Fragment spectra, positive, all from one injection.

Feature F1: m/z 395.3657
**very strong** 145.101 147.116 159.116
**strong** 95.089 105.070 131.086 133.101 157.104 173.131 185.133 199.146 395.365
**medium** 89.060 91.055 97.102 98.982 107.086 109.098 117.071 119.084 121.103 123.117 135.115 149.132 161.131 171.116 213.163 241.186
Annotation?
Best ion formula, uncertain: C29H47+. Estimated probability 0.88. tR 466 s.
Structure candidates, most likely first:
  Ikshusterol, CCC(CCC(C)C1CCC2C3C(O)C=C4CC(O)CCC4(C)C3CCC12C)C(C)C as [M+H-2H2O]+ 19%
  Stigmast-4-ene-3,6-diol, CCC(CCC(C)C1CCC2C3CC(O)C4=CC(O)CCC4(C)C3CCC12C)C(C)C as [M+H-2H2O]+ 4%
  CCC(CCC(C)C1CCC2C3C=CC4=CC=CCC4(C)C3CCC12C)C(C)C as [M+H]+ 4%
  not listed 73%
Assigned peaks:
  91.055 = C7H7+
  97.102 = C7H13+
  105.070 = C8H9+
  107.086 = C8H11+
  117.071 = C9H9+
  119.084 = C9H11+
  121.103 = C9H13+
  123.117 = C9H15+
  131.086 = C10H11+
  133.101 = C10H13+
  145.101 = C11H13+
  147.116 = C11H15+
  149.132 = C11H17+
  159.116 = C12H15+
  171.116 = C13H15+
  185.133 = C14H17+
  199.146 = C15H19+
  213.163 = C16H21+
  395.365 = precursor

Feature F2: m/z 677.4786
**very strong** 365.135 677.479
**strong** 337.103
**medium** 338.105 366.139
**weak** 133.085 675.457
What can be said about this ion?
Best ion formula, uncertain: C34H70NaO11+. Another ion of the same compound would help confirm this. tR 469 s.

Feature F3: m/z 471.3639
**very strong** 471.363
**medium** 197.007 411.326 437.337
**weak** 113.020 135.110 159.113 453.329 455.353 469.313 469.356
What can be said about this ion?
Best ion formula, uncertain: C29H47N2O3+. A better scan would help confirm this. tR 477 s.

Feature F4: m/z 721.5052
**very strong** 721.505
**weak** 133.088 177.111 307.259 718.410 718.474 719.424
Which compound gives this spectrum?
Best ion formula, uncertain: C36H74NaO12+. Another ion of the same compound would help confirm this. tR 478 s.

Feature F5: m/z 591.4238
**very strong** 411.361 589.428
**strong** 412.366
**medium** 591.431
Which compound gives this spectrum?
Ion C35H59O7+, likely [M+H]+ of C35H58O7; structure open. Estimated probability 0.92. tR 479 s.
Structure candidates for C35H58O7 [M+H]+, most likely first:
  CCC(CCC(C)C1CCC2C3C(=O)C=C4CC(OC5OC(CO)C(O)C(O)C5O)CCC4(C)C3CCC12C)C(C)C 47%
  not listed 53%
Assigned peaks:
  411.361 = C29H47O+
  591.431 = precursor

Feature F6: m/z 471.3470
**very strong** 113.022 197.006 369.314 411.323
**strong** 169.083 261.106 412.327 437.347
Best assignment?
Best ion formula, uncertain: C30H47O4+. A better scan would help confirm this. Estimated probability 0.73. tR 481 s.
Assigned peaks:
  113.022 = C5H5O3+
  369.314 = C26H41O+
  411.323 = C28H43O2+

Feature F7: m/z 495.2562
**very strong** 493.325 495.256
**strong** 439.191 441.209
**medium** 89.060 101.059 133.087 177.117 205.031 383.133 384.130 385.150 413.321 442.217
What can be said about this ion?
Neutral losses: C4H8 to 439.191. Small ions: 89.060 C4H9O2+. tR 483 s.

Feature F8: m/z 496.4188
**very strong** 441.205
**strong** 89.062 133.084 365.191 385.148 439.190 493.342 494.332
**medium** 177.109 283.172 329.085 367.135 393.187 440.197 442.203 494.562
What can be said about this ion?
Best ion formula, uncertain: C26H58NO7+. A better scan would help confirm this. Much of the strong signal is not assigned to this ion. tR 484 s.

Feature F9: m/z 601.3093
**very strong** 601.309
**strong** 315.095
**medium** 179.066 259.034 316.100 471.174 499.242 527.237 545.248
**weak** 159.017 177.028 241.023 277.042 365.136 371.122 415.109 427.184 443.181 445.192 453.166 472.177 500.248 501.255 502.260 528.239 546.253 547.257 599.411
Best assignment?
Ion C28H51NaO10P+, likely [M+Na]+ of C28H51O10P; structure open. Estimated probability 0.85. tR 491 s.
Assigned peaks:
  177.028 = C4H11NaO4P+
  179.066 = C8H12NaO3+
  371.122 = C15H25NaO7P+
  443.181 = C19H33NaO8P+
  445.192 = C19H35NaO8P+
  471.174 = C20H33NaO9P+
  501.255 = C23H43NaO8P+
  527.237 = C24H41NaO9P+
  545.248 = C24H43NaO10P+
  601.309 = precursor

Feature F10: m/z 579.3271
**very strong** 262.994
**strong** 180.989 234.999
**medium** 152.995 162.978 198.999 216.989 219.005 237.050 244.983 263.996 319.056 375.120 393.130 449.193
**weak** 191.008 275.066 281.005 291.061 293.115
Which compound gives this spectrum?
Best ion formula, uncertain: C28H52O10P+. Estimated probability 0.67. tR 491 s.
Assigned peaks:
  152.995 = C3H6O5P+
  162.978 = C4H4O5P+
  180.989 = C4H6O6P+
  198.999 = C4H8O7P+
  216.989 = C7H6O6P+
  219.005 = C7H8O6P+
  234.999 = C7H8O7P+
  237.050 = C8H14O6P+
  244.983 = C8H6O7P+
  262.994 = C8H8O8P+
  393.130 = C16H26O9P+
  449.193 = C20H34O9P+

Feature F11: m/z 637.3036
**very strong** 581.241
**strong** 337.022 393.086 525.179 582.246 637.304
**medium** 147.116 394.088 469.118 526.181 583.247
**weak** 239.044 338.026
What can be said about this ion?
Best ion formula, uncertain: C33H51O8P2+. Estimated probability 0.58. tR 496 s.
Structure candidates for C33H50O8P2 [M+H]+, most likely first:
  CC(C)(C)c1ccc(OP2(=O)OCC3(CO2)COP(=O)(Oc2ccc(C(C)(C)C)cc2C(C)(C)C)OC3)c(C(C)(C)C)c1 47%
  not listed 53%
Assigned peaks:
  147.116 = C11H15+
  393.086 = C15H23O8P2+
  469.118 = C21H27O8P2+
  525.179 = C25H35O8P2+
  581.241 = C29H43O8P2+
  637.304 = precursor

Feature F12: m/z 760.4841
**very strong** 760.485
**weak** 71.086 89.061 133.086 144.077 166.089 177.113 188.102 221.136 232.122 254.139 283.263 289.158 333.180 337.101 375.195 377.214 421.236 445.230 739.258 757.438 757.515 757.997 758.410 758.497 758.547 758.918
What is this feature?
Small ions: 89.061 C4H9O2+, 71.086 C5H11+. Commonly read as 89.061 (polyethylene glycol unit), though other structures fit. tR 496 s.

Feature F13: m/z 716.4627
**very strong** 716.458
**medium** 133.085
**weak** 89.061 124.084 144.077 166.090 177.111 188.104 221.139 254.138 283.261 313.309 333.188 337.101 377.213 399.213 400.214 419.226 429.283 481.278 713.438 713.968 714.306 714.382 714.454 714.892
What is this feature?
Best ion formula, uncertain: C34H70NO12S+. Estimated probability 0.70. tR 498 s.
Assigned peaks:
  89.061 = C4H9O2+
  133.085 = C6H13O3+
  166.090 = C6H16NO2S+
  177.111 = C8H17O4+
  254.138 = C13H20NO4+
  283.261 = C18H35O2+
  313.309 = C20H41O2+
  481.278 = C23H45O8S+
  716.458 = precursor

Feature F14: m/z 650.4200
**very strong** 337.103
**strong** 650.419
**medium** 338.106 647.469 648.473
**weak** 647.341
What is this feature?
Candidate ion formulas, none certain: C43H56NO4+, score 0.10. tR 503 s.

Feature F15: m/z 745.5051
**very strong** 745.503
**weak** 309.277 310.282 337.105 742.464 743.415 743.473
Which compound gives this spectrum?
Best ion formula, uncertain: C38H74NaO12+. Another ion of the same compound would help confirm this. tR 506 s.

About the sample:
Organism or sample type: Homo sapiens
MS platform: maXis
Preparation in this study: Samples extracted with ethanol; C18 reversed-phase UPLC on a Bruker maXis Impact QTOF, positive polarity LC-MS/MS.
This injection: clinical group: healthy late preterm infant; material: skin swab; method: C18 RP-UPLC maXis Impact positive mode
Tags: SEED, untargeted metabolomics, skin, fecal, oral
